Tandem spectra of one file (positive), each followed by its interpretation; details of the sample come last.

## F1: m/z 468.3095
MZ 70.0651 INT 335 C4H8N+ / MZ 83.0602 INT 97 C4H7N2+ / MZ 84.0809 INT 91 C5H10N+ / MZ 86.0964 INT 77 C5H12N+ / MZ 95.0604 INT 87 C5H7N2+ / MZ 110.0713 INT 999 C5H8N3+ / MZ 156.0767 INT 409 C6H10N3O2+ / MZ 183.1488 INT 84 C10H19N2O+ / MZ 211.1433 INT 77 C11H19N2O2+ / MZ 468.3065 INT 785 C24H42N3O6+ (precursor)
What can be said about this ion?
Tentative composition C24H42N3O6+. Class: Carboxylic acids and derivatives. (p = 0.76). RT 4.6 min.

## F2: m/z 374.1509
MZ 85.0523 INT 15 / MZ 112.0756 INT 10 C6H10NO+ / MZ 215.0248 INT 68 / MZ 230.0485 INT 60 C12H7FN2O2+• / MZ 231.0562 INT 94 C12H8FN2O2+ / MZ 243.0561 INT 178 / MZ 249.0665 INT 19 C12H10FN2O3+ / MZ 272.0830 INT 24 C14H11FN3O2+ / MZ 356.1397 INT 183 C19H19FN3O3+ (loss of H2O) / MZ 374.1504 INT 999 C19H21FN3O4+ (precursor)
Annotation?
[M+H]+ of C19H20FN3O4, probably N-acetylciprofloxacin, CC(=O)N1CCN(c2cc3c(cc2F)c(=O)c(C(=O)O)cn3C2CC2)CC1. Class: Quinolines and derivatives. (p = 0.74). RT 4.9 min.
Possible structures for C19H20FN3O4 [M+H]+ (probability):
  N-acetylciprofloxacin, CC(=O)N1CCN(c2cc3c(cc2F)c(=O)c(C(=O)O)cn3C2CC2)CC1: 0.74
  none of these: 0.26

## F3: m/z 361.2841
MZ 55.0544 INT 192 C4H7+ / MZ 67.0543 INT 460 C5H7+ / MZ 69.0698 INT 193 C5H9+ / MZ 72.0808 INT 632 C4H10N+ / MZ 81.0698 INT 449 C6H9+ / MZ 91.0541 INT 257 C7H7+ / MZ 147.0798 INT 176 C10H11O+ / MZ 168.1018 INT 260 C9H14NO2+ / MZ 344.2567 INT 268 / MZ 361.2839 INT 999 C22H37N2O2+ (precursor)
Which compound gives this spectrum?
Tentative composition C22H37N2O2+. (p = 0.52). RT 5.5 min.

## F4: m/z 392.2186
MZ 67.0543 INT 63 C5H7+ / MZ 84.0807 INT 999 C5H10N+ / MZ 86.0963 INT 299 C5H12N+ / MZ 126.0908 INT 94 C7H12NO+ / MZ 148.1124 INT 64 C10H14N+ / MZ 193.1337 INT 64 C11H17N2O+ / MZ 304.2018 INT 280 C17H26N3O2+ (loss of C3H4O3) / MZ 318.2169 INT 162 C18H28N3O2+ (loss of C2H2O3) / MZ 346.2122 INT 310 C19H28N3O3+ (loss of CH2O2) / MZ 364.2213 INT 94
Best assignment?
Tentative composition C20H30N3O5+. (p = 0.78). RT 5.1 min.

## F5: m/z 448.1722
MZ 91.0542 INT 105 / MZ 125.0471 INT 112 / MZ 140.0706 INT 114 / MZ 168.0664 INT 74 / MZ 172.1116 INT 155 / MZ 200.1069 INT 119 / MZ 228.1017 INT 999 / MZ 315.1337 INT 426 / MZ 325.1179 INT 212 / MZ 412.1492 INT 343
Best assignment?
Ranked ion formulas (unconfirmed): C21H26N3O8+ (93% of fragment height). Top candidate: [M+H]+ of C21H25N3O8. Assuming C21H26N3O8+: assigned ions: 412.1492 C21H22N3O6+, 325.1179 C18H17N2O4+, 315.1337 C17H19N2O4+, 228.1017 C14H14NO2+, 200.1069 C13H14NO+, 172.1116 C12H14N+, 168.0664 C8H10NO3+, 140.0706 C7H10NO2+, 91.0542 C7H7+. RT 4.6 min.

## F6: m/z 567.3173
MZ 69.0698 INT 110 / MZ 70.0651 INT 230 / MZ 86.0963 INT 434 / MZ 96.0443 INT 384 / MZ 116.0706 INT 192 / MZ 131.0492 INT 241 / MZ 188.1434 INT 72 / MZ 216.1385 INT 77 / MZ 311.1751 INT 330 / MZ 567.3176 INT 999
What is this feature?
By mass alone: 116.0706 C5H10NO2+, 96.0443 C5H6NO+, 86.0963 C5H12N+, 70.0651 C4H8N+, 69.0698 C5H9+. Ranked ion formulas (unconfirmed): C31H43N4O6+ (97% of fragment height). RT 4.9 min.

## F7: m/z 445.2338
MZ 72.0807 INT 700 C4H10N+ / MZ 84.0809 INT 34 / MZ 86.0965 INT 47 C5H12N+ / MZ 137.0596 INT 999 C8H9O2+ / MZ 179.0702 INT 163 C10H11O3+ / MZ 249.1596 INT 40 C14H21N2O2+ / MZ 250.1434 INT 559 C14H20NO3+ / MZ 267.1699 INT 428 C14H23N2O3+ / MZ 445.2323 INT 354 C24H33N2O6+ (precursor)
Identity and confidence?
[M+H]+ of C24H32N2O6; best candidate, uncertain: JBIR-94, COc1cc(CCC(=O)NCCCCNC(=O)CCc2ccc(O)c(OC)c2)ccc1O. Class: Phenols. (p = 0.69). RT 4.5 min.
Possible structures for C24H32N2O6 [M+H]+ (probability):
  JBIR-94, COc1cc(CCC(=O)NCCCCNC(=O)CCc2ccc(O)c(OC)c2)ccc1O: 0.69
  none of these: 0.31

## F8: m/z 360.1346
MZ 81.0699 INT 21 C6H9+ / MZ 84.0808 INT 26 C5H10N+ / MZ 215.0249 INT 64 / MZ 230.0484 INT 118 / MZ 231.0564 INT 64 C12H8FN2O2+ / MZ 243.0563 INT 137 / MZ 272.0825 INT 23 / MZ 318.0891 INT 18 C15H13FN3O4+ (loss of C3H6) / MZ 342.1240 INT 41 C18H17FN3O3+ (loss of H2O) / MZ 360.1349 INT 999 C18H19FN3O4+ (precursor)
Identity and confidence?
Tentative composition C18H19FN3O4+. (p = 0.56). RT 4.8 min.
Possible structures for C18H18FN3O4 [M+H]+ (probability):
  O=CN1CCN(c2cc3c(cc2F)c(=O)c(C(=O)O)cn3C2CC2)CC1: 0.10
  O=C1CCN(c2cc3c(cc2F)c(=O)c(C(=O)O)cn3C2CC2)CCN1: 0.07
  CN1CCN(c2cc3c(cc2F)c(=O)c(C(=O)O)cn3C2CC2)CC1=O: 0.05
  none of these: 0.78

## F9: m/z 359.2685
MZ 67.0543 INT 487 C5H7+ / MZ 72.0808 INT 978 C4H10N+ / MZ 79.0542 INT 734 C6H7+ / MZ 81.0699 INT 583 C6H9+ / MZ 91.0542 INT 477 C7H7+ / MZ 93.0698 INT 620 C7H9+ / MZ 95.0857 INT 351 C7H11+ / MZ 105.0700 INT 341 C8H9+ / MZ 342.2425 INT 496 C22H32NO2+ (loss of NH3) / MZ 359.2685 INT 999 C22H35N2O2+ (precursor)
Identity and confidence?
Tentative composition C22H35N2O2+. A better scan would help confirm this. (p = 0.72). RT 5.3 min.

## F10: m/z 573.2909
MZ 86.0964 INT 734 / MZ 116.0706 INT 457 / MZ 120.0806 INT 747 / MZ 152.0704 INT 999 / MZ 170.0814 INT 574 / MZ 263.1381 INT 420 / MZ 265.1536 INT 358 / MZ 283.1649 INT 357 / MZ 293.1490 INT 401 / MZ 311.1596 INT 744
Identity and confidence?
By mass alone: 170.0814 C8H12NO3+, 152.0704 C8H10NO2+, 120.0806 C8H10N+, 116.0706 C5H10NO2+, 86.0964 C5H12N+. RT 5.2 min.

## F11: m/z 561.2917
MZ 70.0651 INT 217 C4H8N+ / MZ 86.0963 INT 999 C5H12N+ / MZ 100.0755 INT 239 C5H10NO+ / MZ 116.0707 INT 494 C5H10NO2+ / MZ 120.0807 INT 603 C8H10N+ / MZ 130.0863 INT 602 C6H12NO2+ / MZ 158.0811 INT 505 C7H12NO3+ / MZ 263.1384 INT 400 C14H19N2O3+ / MZ 271.1645 INT 538 C13H23N2O4+ / MZ 299.1598 INT 816 C14H23N2O5+
What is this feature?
Tentative composition C28H41N4O8+. (p = 0.78). RT 5.1 min.

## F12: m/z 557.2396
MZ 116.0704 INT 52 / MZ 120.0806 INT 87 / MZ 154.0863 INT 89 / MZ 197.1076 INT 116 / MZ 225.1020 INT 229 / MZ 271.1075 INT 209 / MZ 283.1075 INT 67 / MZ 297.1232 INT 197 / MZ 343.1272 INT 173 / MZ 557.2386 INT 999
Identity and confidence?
By mass alone: 154.0863 C8H12NO2+, 120.0806 C8H10N+, 116.0704 C5H10NO2+. Ranked ion formulas (unconfirmed): C31H33N4O6+ (96% of fragment height). RT 5.4 min.

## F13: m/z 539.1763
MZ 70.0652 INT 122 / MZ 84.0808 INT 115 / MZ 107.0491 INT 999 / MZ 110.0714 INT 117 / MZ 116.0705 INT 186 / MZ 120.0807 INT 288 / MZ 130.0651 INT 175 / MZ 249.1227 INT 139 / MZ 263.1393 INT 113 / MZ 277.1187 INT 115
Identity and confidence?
By mass alone: 130.0651 C9H8N+, 120.0807 C8H10N+, 116.0705 C5H10NO2+, 110.0714 C5H8N3+, 107.0491 C7H7O+, 84.0808 C5H10N+, 70.0652 C4H8N+. RT 4.5 min.

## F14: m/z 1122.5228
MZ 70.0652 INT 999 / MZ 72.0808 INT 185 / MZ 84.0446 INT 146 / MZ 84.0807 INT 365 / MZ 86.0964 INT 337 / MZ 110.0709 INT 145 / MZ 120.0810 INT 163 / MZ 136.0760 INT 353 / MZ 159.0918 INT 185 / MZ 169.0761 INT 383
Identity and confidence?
By mass alone: 159.0918 C10H11N2+, 136.0760 C8H10NO+, 120.0810 C8H10N+, 110.0709 C5H8N3+, 86.0964 C5H12N+, 84.0807 C5H10N+, 84.0446 C4H6NO+, 72.0808 C4H10N+, 70.0652 C4H8N+. RT 5.2 min.

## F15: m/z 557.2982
MZ 70.0652 INT 241 C4H8N+ / MZ 86.0965 INT 250 C5H12N+ / MZ 116.0706 INT 648 C5H10NO2+ / MZ 120.0807 INT 661 C8H10N+ / MZ 136.0756 INT 458 C8H10NO+ / MZ 154.0862 INT 999 C8H12NO2+ / MZ 249.1603 INT 184 C14H21N2O2+ / MZ 263.1389 INT 659 C14H19N2O3+ / MZ 267.1696 INT 331 C14H23N2O3+ / MZ 295.1651 INT 542 C15H23N2O4+
Annotation?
C29H41N4O7+; most likely C29H40N4O7 as [M+H]+. No structure assigned. (p = 0.86). RT 5.3 min.

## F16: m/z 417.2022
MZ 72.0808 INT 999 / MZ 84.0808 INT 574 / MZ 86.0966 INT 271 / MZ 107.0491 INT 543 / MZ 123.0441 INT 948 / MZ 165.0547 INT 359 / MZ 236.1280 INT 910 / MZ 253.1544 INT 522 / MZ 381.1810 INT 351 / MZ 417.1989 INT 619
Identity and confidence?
Mass differences fit 2 H2O to 381.1810. Ranked ion formulas (unconfirmed): C22H29N2O6+ (85% of fragment height). Top candidate: [M+H]+ of C22H28N2O6. Assuming C22H29N2O6+: fragment formulas: 381.1810 C22H25N2O4+, 253.1544 C13H21N2O3+, 236.1280 C13H18NO3+, 165.0547 C9H9O3+, 123.0441 C7H7O2+, 107.0491 C7H7O+, 86.0966 C5H12N+, 84.0808 C5H10N+, 72.0808 C4H10N+. RT 4.7 min.

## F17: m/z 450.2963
MZ 81.0696 INT 48 C6H9+ / MZ 83.0603 INT 156 C4H7N2+ / MZ 93.0449 INT 82 C5H5N2+ / MZ 95.0603 INT 155 C5H7N2+ / MZ 110.0713 INT 999 C5H8N3+ / MZ 116.0706 INT 53 C5H10NO2+ / MZ 120.0807 INT 85 C8H10N+ / MZ 156.0766 INT 129 C6H10N3O2+ / MZ 404.2909 INT 128 C23H38N3O3+ (loss of CH2O2) / MZ 450.2963 INT 891 C24H40N3O5+ (precursor)
Identity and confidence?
C24H40N3O5+; most likely C24H39N3O5 as [M+H]+. No structure assigned. Class: Carboxylic acids and derivatives. (p = 0.77). RT 4.9 min.

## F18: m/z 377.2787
MZ 67.0543 INT 346 C5H7+ / MZ 72.0808 INT 697 C4H10N+ / MZ 79.0541 INT 417 C6H7+ / MZ 81.0697 INT 355 C6H9+ / MZ 93.0700 INT 259 C7H9+ / MZ 105.0698 INT 287 C8H9+ / MZ 214.1223 INT 582 / MZ 342.2414 INT 247 C22H32NO2+ (loss of H2O + NH3) / MZ 359.2690 INT 999 C22H35N2O2+ (loss of H2O) / MZ 377.2800 INT 711 C22H37N2O3+ (precursor)
Annotation?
Tentative composition C22H37N2O3+. (p = 0.74). RT 5.2 min.

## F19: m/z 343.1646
MZ 81.0698 INT 80 C6H9+ / MZ 84.0809 INT 140 C5H10N+ / MZ 86.0962 INT 90 C5H12N+ / MZ 136.0758 INT 342 C8H10NO+ / MZ 164.0706 INT 256 C9H10NO2+ / MZ 184.0423 INT 117 / MZ 211.1228 INT 193 C14H15N2+ / MZ 225.1390 INT 138 C15H17N2+ / MZ 283.1434 INT 89 C17H19N2O2+ (loss of C2H4O2) / MZ 343.1652 INT 999 C19H23N2O4+ (precursor)
What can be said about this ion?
Tentative composition C19H23N2O4+. May be an in-source fragment. (p = 0.84). RT 4.8 min.

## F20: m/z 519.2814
MZ 70.0651 INT 115 C4H8N+ / MZ 86.0963 INT 999 C5H12N+ / MZ 110.0713 INT 107 C5H8N3+ / MZ 116.0705 INT 245 C5H10NO2+ / MZ 120.0807 INT 468 C8H10N+ / MZ 126.0549 INT 72 C6H8NO2+ / MZ 239.1387 INT 262 C12H19N2O3+ / MZ 257.1490 INT 231 C12H21N2O4+ / MZ 263.1387 INT 149 C14H19N2O3+ / MZ 519.2844 INT 84 C26H39N4O7+ (precursor)
What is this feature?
C26H39N4O7+; most likely C26H38N4O7 as [M+H]+. No structure assigned. Class: Carboxylic acids and derivatives. (p = 0.79). RT 4.9 min.
Possible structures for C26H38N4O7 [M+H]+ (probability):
  CCC(C)C(NC(=O)C(NC(C)=O)C(C)O)C(=O)NC(Cc1ccccc1)C(=O)N1CCCC1C(=O)O (in silico): 0.12
  none of these: 0.88

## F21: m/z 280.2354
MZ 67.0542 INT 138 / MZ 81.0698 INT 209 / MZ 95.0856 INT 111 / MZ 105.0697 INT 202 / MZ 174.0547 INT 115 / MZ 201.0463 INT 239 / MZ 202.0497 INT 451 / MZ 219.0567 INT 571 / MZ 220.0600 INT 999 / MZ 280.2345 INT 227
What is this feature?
Ion formula C18H31O2+; adduct and structure open. The selected precursor is its M+1 isotope peak. RT 5.4 min.

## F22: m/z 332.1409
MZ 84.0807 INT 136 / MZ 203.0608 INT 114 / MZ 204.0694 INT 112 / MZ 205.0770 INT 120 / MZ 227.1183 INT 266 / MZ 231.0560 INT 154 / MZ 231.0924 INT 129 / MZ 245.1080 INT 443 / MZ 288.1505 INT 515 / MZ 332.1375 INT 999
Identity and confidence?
Mass differences fit CO2 to 288.1505. By mass alone: 84.0807 C5H10N+. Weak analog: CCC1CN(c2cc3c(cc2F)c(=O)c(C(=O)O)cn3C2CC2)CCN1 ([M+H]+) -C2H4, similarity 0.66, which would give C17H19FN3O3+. RT 4.5 min.

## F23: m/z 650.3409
MZ 70.0651 INT 176 C4H8N+ / MZ 82.0650 INT 118 C5H8N+ / MZ 86.0963 INT 128 C5H12N+ / MZ 100.0756 INT 999 C5H10NO+ / MZ 116.0707 INT 185 C5H10NO2+ / MZ 120.0806 INT 196 C8H10N+ / MZ 247.1285 INT 286 C10H19N2O5+ / MZ 263.1385 INT 160 C14H19N2O3+ / MZ 360.2123 INT 220 C16H30N3O6+ / MZ 388.2075 INT 243 C17H30N3O7+
Annotation?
C31H48N5O10+; most likely C31H47N5O10 as [M+H]+. No structure assigned. (p = 0.75). RT 4.4 min.

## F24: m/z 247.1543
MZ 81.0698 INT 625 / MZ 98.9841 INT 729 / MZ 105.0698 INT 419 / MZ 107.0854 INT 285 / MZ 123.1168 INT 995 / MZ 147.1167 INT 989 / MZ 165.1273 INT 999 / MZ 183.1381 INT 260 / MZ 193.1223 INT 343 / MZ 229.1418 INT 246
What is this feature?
Mass differences fit 3 H2O to 193.1223, CH2O2 + H2O to 183.1381. By mass alone: 123.1168 C9H15+, 81.0698 C6H9+. RT 4.7 min.

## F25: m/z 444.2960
MZ 67.0543 INT 166 C5H7+ / MZ 81.0700 INT 205 C6H9+ / MZ 84.0444 INT 999 C4H6NO+ / MZ 91.0541 INT 82 C7H7+ / MZ 95.0856 INT 121 C7H11+ / MZ 102.0549 INT 305 C4H8NO2+ / MZ 130.0500 INT 864 C5H8NO3+ / MZ 148.0604 INT 588 C5H10NO4+ / MZ 152.0703 INT 139 C8H10NO2+ / MZ 279.2310 INT 179 C18H31O2+
What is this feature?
Tentatively 2-(17-carboxyheptadecanoylamino)pentanedioic acid, O=C(O)CCCCCCCCCCCCCCCCC(=O)NC(CCC(=O)O)C(=O)O or a related isomer (C23H41NO7, [M+H]+). Class: Carboxylic acids and derivatives. (p = 0.52). RT 5.6 min.
Possible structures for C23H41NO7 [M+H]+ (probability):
  2-(17-carboxyheptadecanoylamino)pentanedioic acid, O=C(O)CCCCCCCCCCCCCCCCC(=O)NC(CCC(=O)O)C(=O)O: 0.17
  O=C(O)CCC(NC(=O)CCCCCCCC1OC1CCCCCCCCO)C(=O)O (in silico): 0.05
  CCCCCCC(O)CC1OC1CCCCCCCC(=O)NC(CCC(=O)O)C(=O)O (in silico): 0.04
  none of these: 0.74

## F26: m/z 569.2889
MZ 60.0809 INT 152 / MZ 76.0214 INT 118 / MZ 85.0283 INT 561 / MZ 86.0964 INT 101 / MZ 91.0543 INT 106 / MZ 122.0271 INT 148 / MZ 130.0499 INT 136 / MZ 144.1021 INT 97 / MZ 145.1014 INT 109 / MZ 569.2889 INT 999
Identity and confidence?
By mass alone: 145.1014 C11H13+, 144.1021 C7H14NO2+, 130.0499 C5H8NO3+, 91.0543 C7H7+, 86.0964 C5H12N+, 85.0283 C4H5O2+, 60.0809 C3H10N+. Ranked ion formulas (unconfirmed): C28H45N2O8S+ (100% of fragment height). RT 4.8 min.

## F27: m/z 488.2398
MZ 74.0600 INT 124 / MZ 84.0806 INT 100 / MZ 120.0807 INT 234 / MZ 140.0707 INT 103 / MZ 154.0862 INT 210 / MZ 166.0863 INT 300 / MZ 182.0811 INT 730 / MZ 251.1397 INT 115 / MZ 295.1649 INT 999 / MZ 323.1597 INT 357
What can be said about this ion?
By mass alone: 154.0862 C8H12NO2+, 140.0707 C7H10NO2+, 120.0807 C8H10N+, 84.0806 C5H10N+, 74.0600 C3H8NO+. Ranked ion formulas (unconfirmed): C25H34N3O7+ (100% of fragment height). RT 5.3 min.

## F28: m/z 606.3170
MZ 72.0807 INT 195 C4H10N+ / MZ 84.0808 INT 103 C5H10N+ / MZ 107.0491 INT 769 C7H7O+ / MZ 123.0440 INT 212 C7H7O2+ / MZ 149.0596 INT 104 C9H9O2+ / MZ 206.1175 INT 999 C12H16NO2+ / MZ 277.1909 INT 449 C16H25N2O2+ / MZ 440.2538 INT 447 C25H34N3O4+ / MZ 458.2638 INT 145 C25H36N3O5+ / MZ 606.3169 INT 286 C34H44N3O7+ (precursor)
Best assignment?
Tentative composition C34H44N3O7+. (p = 0.62). RT 4.6 min.
Possible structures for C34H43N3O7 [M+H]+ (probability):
  O=C(CCc1ccc(O)cc1)NCCCCN(CCCNC(=O)CCc1ccc(O)cc1)C(=O)CCc1ccc(O)c(O)c1 (in silico): 0.06
  O=C(CCc1ccc(O)c(O)c1)NCCCCN(CCCNC(=O)CCc1ccc(O)cc1)C(=O)CCc1ccc(O)cc1 (in silico): 0.04
  none of these: 0.90

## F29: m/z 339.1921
MZ 55.0545 INT 67 C4H7+ / MZ 81.0699 INT 38 / MZ 83.0855 INT 58 C6H11+ / MZ 84.0808 INT 49 C5H10N+ / MZ 126.0914 INT 41 C7H12NO+ / MZ 130.0649 INT 38 / MZ 136.0757 INT 664 C8H10NO+ / MZ 164.0705 INT 999 C9H10NO2+ / MZ 182.0811 INT 705 C9H12NO3+ / MZ 339.1905 INT 47 C17H27N2O5+ (precursor)
Best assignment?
Tentative composition C17H27N2O5+. This ion alone may not settle the call. (p = 0.53). RT 4.6 min.

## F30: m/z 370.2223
MZ 67.0542 INT 103 C5H7+ / MZ 81.0698 INT 117 C6H9+ / MZ 84.0807 INT 111 / MZ 93.0698 INT 101 C7H9+ / MZ 105.0700 INT 165 C8H9+ / MZ 109.1010 INT 186 C8H13+ / MZ 119.0855 INT 110 C9H11+ / MZ 271.1686 INT 261 C18H23O2+ (loss of CH9NO4) / MZ 289.1797 INT 127 C18H25O3+ (loss of CH7NO3) / MZ 335.1845 INT 999 C19H27O5+ (loss of H2O + NH3)
Annotation?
C19H32NO6+; most likely C19H28O6 as [M+NH4]+. No structure assigned. (p = 0.72). RT 4.5 min.

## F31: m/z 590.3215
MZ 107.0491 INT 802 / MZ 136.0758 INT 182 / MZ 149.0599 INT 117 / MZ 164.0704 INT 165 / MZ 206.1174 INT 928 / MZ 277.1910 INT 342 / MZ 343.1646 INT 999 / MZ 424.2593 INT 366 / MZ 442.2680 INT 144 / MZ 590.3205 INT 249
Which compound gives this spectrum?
By mass alone: 136.0758 C8H10NO+, 107.0491 C7H7O+. RT 4.8 min.

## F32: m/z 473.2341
MZ 60.0810 INT 135 C3H10N+ / MZ 70.0651 INT 108 C4H8N+ / MZ 79.0543 INT 106 C6H7+ / MZ 84.0807 INT 290 C5H10N+ / MZ 85.0284 INT 999 C4H5O2+ / MZ 86.0964 INT 101 C5H12N+ / MZ 93.0699 INT 111 C7H9+ / MZ 130.0863 INT 171 C6H12NO2+ / MZ 251.1277 INT 137 C14H19O4+ / MZ 473.2296 INT 780 C22H37N2O7S+ (precursor)
Which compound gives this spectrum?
Tentative composition C22H37N2O7S+. A better scan would help confirm this. (p = 0.69). RT 4.5 min.

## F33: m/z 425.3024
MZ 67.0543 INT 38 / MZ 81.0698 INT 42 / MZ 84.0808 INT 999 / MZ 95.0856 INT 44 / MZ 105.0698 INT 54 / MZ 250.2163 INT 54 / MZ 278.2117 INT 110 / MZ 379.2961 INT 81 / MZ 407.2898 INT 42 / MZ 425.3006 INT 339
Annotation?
Ranked ion formulas (unconfirmed): C23H41N2O5+ (93% of fragment height). Top candidate: [M+H]+ of C23H40N2O5. Assuming C23H41N2O5+: fragment formulas: 407.2898 C23H39N2O4+, 379.2961 C22H39N2O3+, 278.2117 C17H28NO2+, 250.2163 C16H28NO+, 105.0698 C8H9+, 95.0856 C7H11+, 84.0808 C5H10N+, 81.0698 C6H9+. RT 5.3 min.

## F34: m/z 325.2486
MZ 67.0543 INT 594 C5H7+ / MZ 81.0698 INT 967 C6H9+ / MZ 93.0699 INT 709 C7H9+ / MZ 95.0855 INT 704 C7H11+ / MZ 133.1012 INT 490 C10H13+ / MZ 135.1168 INT 488 C10H15+ / MZ 144.0808 INT 687 C10H10N+ / MZ 273.1845 INT 999 / MZ 290.2113 INT 808 C18H28NO2+ (loss of H2O + NH3) / MZ 325.2485 INT 624 C18H33N2O3+ (precursor)
Identity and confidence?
Tentative composition C18H33N2O3+. (p = 0.59). RT 5.2 min.

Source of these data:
Organism: Mus musculus
Instrument: Q Exactive
Material: feces
Method: Q Exactive
Strain: C57BL/6J
Study: Hyperglycemic Gut Antibiotic Resilience
